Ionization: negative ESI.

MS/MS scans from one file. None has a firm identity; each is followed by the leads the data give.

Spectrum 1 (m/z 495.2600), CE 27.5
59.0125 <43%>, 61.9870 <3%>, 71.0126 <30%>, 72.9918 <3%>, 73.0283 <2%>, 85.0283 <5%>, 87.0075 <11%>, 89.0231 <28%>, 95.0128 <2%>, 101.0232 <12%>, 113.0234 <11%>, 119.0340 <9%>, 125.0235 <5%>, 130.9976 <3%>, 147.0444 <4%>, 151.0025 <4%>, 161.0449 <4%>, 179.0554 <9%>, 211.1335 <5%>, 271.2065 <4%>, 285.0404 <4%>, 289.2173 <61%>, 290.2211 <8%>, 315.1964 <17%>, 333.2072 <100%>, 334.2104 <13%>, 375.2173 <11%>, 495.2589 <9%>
Losses from the precursor: C6H10O5 to 333.2072, C6H12O6 to 315.1964.

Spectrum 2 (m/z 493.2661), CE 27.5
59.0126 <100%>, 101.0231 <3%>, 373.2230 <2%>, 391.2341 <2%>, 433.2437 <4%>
Tentative formulas, best first: C24H37N4O7- 0.12.

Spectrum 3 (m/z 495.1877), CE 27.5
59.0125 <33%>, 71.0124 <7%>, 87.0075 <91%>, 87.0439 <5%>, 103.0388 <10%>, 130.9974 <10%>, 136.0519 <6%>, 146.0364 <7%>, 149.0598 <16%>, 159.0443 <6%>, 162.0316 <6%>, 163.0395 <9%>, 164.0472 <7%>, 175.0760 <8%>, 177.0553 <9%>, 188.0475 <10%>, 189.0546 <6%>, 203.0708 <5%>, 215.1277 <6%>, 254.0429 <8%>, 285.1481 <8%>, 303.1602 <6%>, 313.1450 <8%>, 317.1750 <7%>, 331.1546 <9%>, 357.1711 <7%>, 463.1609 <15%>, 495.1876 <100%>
Losses from the precursor: CH4O to 463.1609. Tentative formulas, best first: C25H27N4O7- 0.48.

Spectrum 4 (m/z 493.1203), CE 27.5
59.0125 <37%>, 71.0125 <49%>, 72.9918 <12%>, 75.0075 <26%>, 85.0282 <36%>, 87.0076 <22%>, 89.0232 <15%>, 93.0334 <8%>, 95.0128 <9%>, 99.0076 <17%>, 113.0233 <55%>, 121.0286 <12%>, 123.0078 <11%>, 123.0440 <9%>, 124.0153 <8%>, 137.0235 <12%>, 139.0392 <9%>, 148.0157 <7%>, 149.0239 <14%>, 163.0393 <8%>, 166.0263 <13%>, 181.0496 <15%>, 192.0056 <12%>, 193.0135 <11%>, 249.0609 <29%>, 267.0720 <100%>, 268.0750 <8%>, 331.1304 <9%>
Unknown.

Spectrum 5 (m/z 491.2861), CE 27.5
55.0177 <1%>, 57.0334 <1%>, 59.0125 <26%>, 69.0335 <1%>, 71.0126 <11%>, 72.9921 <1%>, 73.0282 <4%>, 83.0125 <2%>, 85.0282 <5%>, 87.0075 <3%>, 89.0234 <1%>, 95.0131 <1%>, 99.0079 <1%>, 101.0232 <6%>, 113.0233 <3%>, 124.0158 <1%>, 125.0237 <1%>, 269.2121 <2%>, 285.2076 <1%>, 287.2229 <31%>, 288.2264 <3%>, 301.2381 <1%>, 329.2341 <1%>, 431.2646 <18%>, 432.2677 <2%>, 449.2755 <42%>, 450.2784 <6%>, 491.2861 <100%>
Losses from the precursor: C2H2O to 449.2755, C2H4O2 to 431.2646. Ion formula probably C24H43O10-. The call may need more than this one scan. (p = 0.60)

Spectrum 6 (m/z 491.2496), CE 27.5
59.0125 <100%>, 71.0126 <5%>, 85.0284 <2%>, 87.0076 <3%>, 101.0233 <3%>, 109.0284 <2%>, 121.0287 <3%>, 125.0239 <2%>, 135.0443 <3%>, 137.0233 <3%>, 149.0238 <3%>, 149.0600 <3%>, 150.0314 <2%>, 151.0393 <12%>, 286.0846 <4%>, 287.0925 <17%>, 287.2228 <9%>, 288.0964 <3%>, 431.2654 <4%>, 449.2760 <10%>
Ion formula probably C23H39O11-.

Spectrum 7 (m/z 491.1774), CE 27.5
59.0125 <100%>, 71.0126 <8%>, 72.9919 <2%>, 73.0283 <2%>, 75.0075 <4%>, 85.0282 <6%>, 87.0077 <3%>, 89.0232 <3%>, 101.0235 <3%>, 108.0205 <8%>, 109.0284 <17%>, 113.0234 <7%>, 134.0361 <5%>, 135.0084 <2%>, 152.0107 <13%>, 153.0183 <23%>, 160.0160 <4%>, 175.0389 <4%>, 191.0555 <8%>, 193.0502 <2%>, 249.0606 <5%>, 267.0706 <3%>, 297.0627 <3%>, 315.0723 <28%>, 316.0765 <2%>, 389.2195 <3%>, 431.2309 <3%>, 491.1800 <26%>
Fragment formulas: 315.0723 C13H15O9-, 249.0606 C9H13O8-, 191.0555 C7H11O6-, 153.0183 C7H5O4-. Ion formula probably C21H31O13-.

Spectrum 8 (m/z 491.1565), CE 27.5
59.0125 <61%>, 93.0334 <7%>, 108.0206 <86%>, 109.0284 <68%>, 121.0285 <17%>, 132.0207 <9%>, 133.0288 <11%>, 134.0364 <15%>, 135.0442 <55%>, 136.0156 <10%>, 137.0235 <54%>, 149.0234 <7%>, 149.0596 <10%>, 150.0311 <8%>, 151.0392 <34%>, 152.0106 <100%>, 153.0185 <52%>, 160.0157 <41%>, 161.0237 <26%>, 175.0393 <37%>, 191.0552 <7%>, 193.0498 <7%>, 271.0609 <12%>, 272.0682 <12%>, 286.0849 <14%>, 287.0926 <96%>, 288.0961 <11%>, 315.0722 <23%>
By mass alone: 150.0311 C6H4N3O2-, 108.0206 C4H2N3O-. Tentative formulas, best first: C25H23N4O7- 0.22.

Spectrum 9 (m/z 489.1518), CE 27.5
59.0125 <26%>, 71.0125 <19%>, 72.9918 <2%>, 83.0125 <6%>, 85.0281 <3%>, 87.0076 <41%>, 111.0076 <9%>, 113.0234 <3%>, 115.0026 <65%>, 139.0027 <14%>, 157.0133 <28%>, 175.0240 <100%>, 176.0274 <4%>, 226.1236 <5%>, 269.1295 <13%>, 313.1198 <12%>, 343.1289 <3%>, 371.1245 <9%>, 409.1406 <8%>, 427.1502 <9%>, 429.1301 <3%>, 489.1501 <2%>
Losses from the precursor: C6H8O6 to 313.1198.

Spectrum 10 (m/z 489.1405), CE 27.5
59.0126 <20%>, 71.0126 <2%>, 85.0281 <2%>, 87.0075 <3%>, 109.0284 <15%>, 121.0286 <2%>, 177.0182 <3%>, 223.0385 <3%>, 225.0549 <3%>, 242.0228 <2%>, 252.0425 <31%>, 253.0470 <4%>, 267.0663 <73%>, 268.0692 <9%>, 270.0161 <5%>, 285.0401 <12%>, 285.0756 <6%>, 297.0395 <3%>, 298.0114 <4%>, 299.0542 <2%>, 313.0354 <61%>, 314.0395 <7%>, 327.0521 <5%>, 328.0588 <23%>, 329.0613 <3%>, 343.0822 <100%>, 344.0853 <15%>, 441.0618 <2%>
Losses from the precursor: C6H10O4 to 343.0822. Likely formula C24H26O11 ([M-H]-, ion C24H25O11-). (p = 0.81)

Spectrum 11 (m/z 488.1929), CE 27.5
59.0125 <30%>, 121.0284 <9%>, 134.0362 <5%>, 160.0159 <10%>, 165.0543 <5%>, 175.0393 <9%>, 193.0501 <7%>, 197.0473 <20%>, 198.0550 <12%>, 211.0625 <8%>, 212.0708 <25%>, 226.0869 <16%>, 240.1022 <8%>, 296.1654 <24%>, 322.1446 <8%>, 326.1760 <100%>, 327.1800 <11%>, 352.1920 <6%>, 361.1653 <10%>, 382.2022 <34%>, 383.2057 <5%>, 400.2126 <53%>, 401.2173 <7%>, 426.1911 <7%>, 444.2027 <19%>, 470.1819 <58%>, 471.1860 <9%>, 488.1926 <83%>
Losses from the precursor: H2O to 470.1819, CO2 to 444.2027. Ion formula probably C25H30NO9-. (p = 0.62)

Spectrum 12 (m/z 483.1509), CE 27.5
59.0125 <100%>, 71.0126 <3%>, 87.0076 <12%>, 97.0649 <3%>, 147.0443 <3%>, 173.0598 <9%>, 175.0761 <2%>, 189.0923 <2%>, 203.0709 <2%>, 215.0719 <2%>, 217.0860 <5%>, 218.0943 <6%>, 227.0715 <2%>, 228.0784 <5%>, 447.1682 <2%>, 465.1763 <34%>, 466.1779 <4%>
Ion formula probably C22H27O12-.

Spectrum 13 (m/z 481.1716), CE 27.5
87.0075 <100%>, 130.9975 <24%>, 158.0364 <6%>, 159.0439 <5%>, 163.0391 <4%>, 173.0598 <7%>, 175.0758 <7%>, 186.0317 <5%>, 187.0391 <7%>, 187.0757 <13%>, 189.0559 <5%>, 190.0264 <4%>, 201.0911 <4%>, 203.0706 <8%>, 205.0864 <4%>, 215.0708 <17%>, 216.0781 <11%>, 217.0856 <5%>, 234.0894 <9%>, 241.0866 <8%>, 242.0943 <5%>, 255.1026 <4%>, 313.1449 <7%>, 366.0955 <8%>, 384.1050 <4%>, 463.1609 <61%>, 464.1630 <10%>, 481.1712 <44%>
Losses from the precursor: H2O to 463.1609. Ion formula probably C23H29O11-.

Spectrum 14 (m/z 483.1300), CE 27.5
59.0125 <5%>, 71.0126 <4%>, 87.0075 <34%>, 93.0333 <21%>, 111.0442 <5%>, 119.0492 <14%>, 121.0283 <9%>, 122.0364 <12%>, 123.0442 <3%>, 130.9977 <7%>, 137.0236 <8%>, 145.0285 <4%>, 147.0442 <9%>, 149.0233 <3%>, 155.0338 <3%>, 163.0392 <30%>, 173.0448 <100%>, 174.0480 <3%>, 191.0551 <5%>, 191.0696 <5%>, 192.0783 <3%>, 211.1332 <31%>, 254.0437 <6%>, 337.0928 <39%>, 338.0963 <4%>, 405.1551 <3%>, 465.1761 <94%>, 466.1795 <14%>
Likely formula C25H24O10 ([M-H]-, ion C25H23O10-). Likely class: Organooxygen compounds. (p = 0.83).
Chance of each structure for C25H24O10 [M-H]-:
4,5-di-O-p-coumaroylquinic acid, O=C(C=Cc1ccc(O)cc1)OC1CC(O)(C(=O)O)CC(O)C1OC(=O)C=Cc1ccc(O)cc1: 0.38
3,5-di-O-p-coumaroylquinic acid, O=C(C=Cc1ccc(O)cc1)OC1CC(O)(C(=O)O)CC(OC(=O)C=Cc2ccc(O)cc2)C1O: 0.09
O=C(C=Cc1ccc(O)cc1)OC1CC(OC(=O)C=Cc2ccc(O)cc2)(C(=O)O)CC(O)C1O: 0.04
O=C(C=Cc1cccc(O)c1)OC1CC(O)(C(=O)O)CC(O)C1OC(=O)C=Cc1ccc(O)cc1 (in silico): 0.03
none of these: 0.46

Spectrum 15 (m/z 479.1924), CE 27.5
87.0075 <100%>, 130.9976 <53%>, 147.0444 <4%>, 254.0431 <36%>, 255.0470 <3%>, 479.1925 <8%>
Ion formula probably C24H31O10-.

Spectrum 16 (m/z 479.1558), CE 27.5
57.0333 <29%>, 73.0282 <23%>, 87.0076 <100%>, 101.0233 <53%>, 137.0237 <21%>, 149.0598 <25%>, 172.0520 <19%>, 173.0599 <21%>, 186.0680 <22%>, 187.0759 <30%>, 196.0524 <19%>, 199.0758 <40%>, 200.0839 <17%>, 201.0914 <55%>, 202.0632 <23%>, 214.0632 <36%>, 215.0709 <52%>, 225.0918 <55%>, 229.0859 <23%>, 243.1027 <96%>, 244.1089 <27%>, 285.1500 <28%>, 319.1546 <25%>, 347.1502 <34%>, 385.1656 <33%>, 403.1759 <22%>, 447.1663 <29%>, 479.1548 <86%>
Assigned ions: 347.1502 C19H23O6-, 243.1027 C15H15O3-, 225.0918 C15H13O2-, 215.0709 C13H11O3-, 201.0914 C13H13O2-, 199.0758 C13H11O2-. Ion formula probably C23H27O11-. (p = 0.82)

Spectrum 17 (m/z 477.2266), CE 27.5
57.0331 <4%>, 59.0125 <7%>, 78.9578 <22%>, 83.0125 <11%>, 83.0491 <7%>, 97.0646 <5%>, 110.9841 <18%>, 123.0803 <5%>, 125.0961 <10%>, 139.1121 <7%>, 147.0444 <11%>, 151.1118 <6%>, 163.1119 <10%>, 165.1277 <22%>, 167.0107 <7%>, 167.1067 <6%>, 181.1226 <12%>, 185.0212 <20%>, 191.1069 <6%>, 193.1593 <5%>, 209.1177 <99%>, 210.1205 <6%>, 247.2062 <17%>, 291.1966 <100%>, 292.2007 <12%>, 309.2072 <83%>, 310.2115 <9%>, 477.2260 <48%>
Assigned ions: 309.2072 C18H29O4-, 291.1966 C18H27O3-, 209.1177 C12H17O3-. Ion formula probably C22H38O9P-. (p = 0.51)

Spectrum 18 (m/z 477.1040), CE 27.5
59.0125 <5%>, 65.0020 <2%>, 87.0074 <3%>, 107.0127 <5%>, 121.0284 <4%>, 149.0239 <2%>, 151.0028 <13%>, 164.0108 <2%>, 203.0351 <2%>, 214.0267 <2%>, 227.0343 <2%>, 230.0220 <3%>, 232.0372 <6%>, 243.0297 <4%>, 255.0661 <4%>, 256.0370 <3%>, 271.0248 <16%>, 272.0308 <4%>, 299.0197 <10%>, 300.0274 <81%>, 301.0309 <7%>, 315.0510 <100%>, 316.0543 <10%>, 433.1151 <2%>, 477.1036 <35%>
Losses from the precursor: C6H10O5 to 315.0510. Fragments: 315.0510 C16H11O7-, 243.0297 C13H7O5-. [M-H]- of C22H22O12; a weak lead is Neochilenin, COc1c(-c2ccc(OC3OC(CO)C(O)C(O)C3O)c(O)c2)oc2cc(O)cc(O)c2c1=O or something close to it. Likely class: Flavonoids. (p = 0.52)

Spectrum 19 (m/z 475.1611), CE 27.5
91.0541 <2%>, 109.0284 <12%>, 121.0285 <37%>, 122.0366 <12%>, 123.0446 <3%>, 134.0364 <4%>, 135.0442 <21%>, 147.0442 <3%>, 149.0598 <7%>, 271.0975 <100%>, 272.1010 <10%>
Assigned ions: 271.0975 C16H15O4-, 149.0598 C9H9O2-, 135.0442 C8H7O2-. Ion formula probably C24H27O10-. (p = 0.51)
